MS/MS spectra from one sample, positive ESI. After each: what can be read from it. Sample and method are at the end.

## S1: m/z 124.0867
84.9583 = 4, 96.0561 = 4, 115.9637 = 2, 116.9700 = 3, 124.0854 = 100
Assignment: Ion C6H10N3+, likely [M+H]+ of C6H9N3; structure open. It comes off at 10.1 min.

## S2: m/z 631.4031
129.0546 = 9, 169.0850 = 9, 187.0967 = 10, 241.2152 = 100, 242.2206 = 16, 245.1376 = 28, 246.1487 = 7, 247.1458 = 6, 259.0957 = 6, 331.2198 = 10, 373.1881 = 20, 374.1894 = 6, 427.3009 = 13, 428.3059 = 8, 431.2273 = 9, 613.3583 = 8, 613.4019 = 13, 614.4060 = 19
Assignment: Ion C33H59O11+, likely [M+H]+ of C33H58O11; structure open. This ion alone may not settle the call. It comes off at 10.1 min.
Annotated peaks: 129.0546 C6H9O3+; 169.0850 C9H13O3+; 187.0967 C9H15O4+; 241.2152 C15H29O2+; 245.1376 C12H21O5+; 247.1458 C19H19+; 259.0957 C15H15O4+; 373.1881 C18H29O8+; 431.2273 C21H35O9+

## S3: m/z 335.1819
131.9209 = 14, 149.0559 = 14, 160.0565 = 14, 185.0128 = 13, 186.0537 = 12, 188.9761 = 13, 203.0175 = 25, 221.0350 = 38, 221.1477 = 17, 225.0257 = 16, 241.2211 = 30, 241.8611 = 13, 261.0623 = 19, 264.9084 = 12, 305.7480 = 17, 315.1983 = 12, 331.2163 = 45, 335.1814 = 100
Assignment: Tentative composition C14H27N2O7+. The call may need more than this one scan. Some main peaks are unassigned, so the spectrum may be mixed. It comes off at 10.1 min.

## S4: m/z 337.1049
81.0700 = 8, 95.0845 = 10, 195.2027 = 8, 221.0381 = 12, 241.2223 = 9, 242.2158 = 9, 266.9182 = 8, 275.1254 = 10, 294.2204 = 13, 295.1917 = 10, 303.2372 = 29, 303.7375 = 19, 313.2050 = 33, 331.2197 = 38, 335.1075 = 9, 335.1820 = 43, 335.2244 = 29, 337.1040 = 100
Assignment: Tentative composition C18H18NaO5+. This scan alone may not settle the call. Some main peaks are unassigned, so the spectrum may be mixed. It comes off at 10.1 min.

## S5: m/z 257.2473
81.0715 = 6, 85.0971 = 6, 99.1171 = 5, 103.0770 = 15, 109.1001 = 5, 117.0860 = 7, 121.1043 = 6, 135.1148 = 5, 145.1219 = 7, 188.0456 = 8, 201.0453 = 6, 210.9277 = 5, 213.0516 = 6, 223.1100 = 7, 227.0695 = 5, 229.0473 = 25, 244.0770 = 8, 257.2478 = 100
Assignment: Tentative composition C16H33O2+. It comes off at 10.1 min.

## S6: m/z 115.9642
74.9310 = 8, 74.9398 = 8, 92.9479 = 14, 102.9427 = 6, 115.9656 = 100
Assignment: Likely inorganic or metal-containing ion. This scan alone may not settle the call. It comes off at 10.2 min.

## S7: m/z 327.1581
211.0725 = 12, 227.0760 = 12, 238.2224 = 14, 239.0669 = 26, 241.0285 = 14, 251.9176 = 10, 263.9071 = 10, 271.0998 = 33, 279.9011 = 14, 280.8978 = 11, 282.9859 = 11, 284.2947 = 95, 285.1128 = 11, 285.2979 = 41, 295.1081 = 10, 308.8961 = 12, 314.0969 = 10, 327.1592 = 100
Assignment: Tentative composition C20H23O4+. This scan alone may not settle the call. Some main peaks are unassigned, so the spectrum may be mixed. It comes off at 10.3 min.

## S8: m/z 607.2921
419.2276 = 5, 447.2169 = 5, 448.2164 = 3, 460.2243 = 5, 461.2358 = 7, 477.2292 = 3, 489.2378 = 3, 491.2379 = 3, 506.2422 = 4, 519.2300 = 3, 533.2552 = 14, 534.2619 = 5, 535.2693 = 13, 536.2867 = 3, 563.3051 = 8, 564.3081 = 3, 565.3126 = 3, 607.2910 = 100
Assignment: Ion C36H39N4O5+, likely [M+H]+ of C36H38N4O5; structure open. This scan alone may not settle the call. It comes off at 10.3 min.
Annotated peaks: 419.2276 C21H31N4O5+ (C15H8 lost); 461.2358 C30H29N4O+ (C6H10O4 lost); 506.2422 C32H32N3O3+ (C4H7NO2 lost); 533.2552 C33H33N4O3+ (C3H6O2 lost); 534.2619 C35H36NO4+ (CH3N3O lost); 535.2693 C33H35N4O3+ (C3H4O2 lost); 536.2867 C34H38N3O3+ (C2HNO2 lost); 563.3051 C35H39N4O3+ (CO2 lost); 607.2910 C36H39N4O5+ precursor

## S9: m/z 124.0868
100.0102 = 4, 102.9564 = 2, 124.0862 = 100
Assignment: Tentative composition C6H10N3+. This scan alone may not settle the call. It comes off at 10.6 min.

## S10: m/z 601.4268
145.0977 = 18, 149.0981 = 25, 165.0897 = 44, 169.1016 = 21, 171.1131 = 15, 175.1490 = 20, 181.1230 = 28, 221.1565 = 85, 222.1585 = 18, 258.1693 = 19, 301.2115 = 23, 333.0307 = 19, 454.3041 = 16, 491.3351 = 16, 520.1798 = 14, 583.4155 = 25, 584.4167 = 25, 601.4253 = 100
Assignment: Tentative composition C40H57O4+. This scan alone may not settle the call. Some main peaks are unassigned, so the spectrum may be mixed. It comes off at 10.7 min.

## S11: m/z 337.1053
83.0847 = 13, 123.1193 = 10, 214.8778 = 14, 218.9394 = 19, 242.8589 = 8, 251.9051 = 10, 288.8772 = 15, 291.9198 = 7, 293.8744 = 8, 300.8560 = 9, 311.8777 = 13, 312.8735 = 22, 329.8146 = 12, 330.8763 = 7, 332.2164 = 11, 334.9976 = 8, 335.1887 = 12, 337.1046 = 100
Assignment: Tentative composition C18H18NaO5+. This scan alone may not settle the call. Some main peaks are unassigned, so the spectrum may be mixed. It comes off at 10.7 min.

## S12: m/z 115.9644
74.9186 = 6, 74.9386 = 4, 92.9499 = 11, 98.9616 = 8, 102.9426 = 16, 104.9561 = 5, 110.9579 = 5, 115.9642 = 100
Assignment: Likely inorganic or metal-containing ion. This scan alone may not settle the call. It comes off at 10.8 min.

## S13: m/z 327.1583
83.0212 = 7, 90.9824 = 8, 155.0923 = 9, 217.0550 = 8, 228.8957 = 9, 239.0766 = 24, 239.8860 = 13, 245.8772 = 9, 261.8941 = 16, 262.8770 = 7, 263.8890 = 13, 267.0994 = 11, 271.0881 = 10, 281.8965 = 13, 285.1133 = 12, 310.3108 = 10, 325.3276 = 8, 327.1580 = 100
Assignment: Tentative composition C20H23O4+. This scan alone may not settle the call. It comes off at 10.8 min.

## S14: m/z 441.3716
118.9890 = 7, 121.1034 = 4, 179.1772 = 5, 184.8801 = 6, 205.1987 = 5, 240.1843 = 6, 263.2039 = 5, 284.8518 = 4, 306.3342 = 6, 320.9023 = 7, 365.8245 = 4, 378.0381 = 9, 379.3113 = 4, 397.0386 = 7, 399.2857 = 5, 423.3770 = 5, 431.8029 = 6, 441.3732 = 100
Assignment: Tentative composition C30H49O2+. This scan alone may not settle the call. It comes off at 10.9 min.

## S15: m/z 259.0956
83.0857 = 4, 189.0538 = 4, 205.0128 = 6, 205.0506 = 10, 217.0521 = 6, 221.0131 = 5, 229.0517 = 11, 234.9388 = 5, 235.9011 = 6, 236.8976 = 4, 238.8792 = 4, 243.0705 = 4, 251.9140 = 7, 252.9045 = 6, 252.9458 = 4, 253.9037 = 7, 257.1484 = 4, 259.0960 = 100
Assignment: Tentative composition C15H15O4+. It comes off at 10.9 min.

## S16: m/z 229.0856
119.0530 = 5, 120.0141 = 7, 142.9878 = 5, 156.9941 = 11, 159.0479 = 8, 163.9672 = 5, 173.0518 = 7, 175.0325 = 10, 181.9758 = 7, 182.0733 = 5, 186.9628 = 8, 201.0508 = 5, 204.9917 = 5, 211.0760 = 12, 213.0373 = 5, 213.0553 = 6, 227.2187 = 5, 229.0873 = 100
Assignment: Tentative composition C14H13O3+. It comes off at 10.9 min.

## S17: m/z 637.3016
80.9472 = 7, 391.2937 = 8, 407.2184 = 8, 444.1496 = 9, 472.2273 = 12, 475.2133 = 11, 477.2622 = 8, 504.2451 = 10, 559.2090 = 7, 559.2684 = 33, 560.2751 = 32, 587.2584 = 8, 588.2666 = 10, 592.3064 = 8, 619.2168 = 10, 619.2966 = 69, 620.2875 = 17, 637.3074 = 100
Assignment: Tentative composition C37H41N4O6+. This scan alone may not settle the call. It comes off at 11.0 min.
Annotated peaks: 472.2273 C33H30NO2+ (C4H11N3O4 lost); 559.2684 C35H35N4O3+ (C2H6O3 lost)

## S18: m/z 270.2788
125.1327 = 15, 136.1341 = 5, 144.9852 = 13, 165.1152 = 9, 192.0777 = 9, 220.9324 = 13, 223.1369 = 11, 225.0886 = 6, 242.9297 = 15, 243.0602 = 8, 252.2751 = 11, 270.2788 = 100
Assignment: Tentative composition C17H36NO+. It comes off at 11.0 min.

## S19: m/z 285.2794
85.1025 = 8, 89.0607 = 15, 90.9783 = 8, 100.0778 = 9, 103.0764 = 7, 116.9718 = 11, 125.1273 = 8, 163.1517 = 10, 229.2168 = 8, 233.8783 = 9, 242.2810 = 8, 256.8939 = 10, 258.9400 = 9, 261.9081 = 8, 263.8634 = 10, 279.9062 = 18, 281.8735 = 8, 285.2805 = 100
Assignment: Tentative composition C18H37O2+. It comes off at 11.1 min.

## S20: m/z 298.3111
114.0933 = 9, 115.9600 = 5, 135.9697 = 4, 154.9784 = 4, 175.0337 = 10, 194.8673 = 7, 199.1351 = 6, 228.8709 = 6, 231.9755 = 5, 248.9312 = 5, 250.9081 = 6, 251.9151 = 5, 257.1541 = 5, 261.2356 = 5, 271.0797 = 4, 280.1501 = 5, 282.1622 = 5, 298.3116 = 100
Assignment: Tentative composition C19H40NO+. It comes off at 11.1 min.

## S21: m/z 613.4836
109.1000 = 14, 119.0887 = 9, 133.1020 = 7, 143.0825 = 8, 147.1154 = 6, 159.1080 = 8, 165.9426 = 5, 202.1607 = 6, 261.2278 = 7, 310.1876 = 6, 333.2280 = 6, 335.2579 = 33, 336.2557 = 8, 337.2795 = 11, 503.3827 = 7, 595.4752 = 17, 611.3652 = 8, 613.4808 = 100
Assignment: Ion formula C39H65O5+; adduct and structure open. This scan alone may not settle the call. It comes off at 11.3 min.

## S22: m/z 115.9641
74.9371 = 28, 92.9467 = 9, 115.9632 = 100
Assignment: Likely inorganic or metal-containing ion. This scan alone may not settle the call. It comes off at 11.3 min.

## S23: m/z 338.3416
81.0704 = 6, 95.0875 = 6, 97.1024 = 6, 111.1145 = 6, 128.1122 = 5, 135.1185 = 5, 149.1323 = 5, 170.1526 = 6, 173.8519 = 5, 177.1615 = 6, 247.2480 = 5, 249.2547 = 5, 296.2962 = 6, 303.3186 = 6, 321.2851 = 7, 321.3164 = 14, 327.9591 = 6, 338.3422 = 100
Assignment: Likely the lipid FA 22:1 amide (C22H43NO, [M+H]+). It comes off at 11.3 min.

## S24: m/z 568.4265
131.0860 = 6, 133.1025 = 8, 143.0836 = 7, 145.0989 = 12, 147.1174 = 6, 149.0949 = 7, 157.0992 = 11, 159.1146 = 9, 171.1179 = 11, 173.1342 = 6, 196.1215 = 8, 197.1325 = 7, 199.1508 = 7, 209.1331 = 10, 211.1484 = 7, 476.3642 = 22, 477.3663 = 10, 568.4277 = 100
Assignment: No confident formula. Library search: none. It comes off at 11.4 min.

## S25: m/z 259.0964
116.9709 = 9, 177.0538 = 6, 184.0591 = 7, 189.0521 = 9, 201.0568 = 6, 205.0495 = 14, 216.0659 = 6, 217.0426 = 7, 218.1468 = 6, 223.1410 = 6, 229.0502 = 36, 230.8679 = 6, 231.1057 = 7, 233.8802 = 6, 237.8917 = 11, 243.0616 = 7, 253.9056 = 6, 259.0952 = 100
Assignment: Ion formula C15H15O4+; adduct and structure open. It comes off at 11.4 min.

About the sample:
Source: Citrus sinensis
Mass spectrometer: maXis 4G
Preparation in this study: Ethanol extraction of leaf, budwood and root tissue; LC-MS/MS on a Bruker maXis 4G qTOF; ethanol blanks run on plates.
Sample metadata: extract: ethanol; disease rating: 3.5; health: Sick; genotype: rootstock Sour Orange; strain: Parson Brown scion; material: Budwood; setting: orchard grove
Data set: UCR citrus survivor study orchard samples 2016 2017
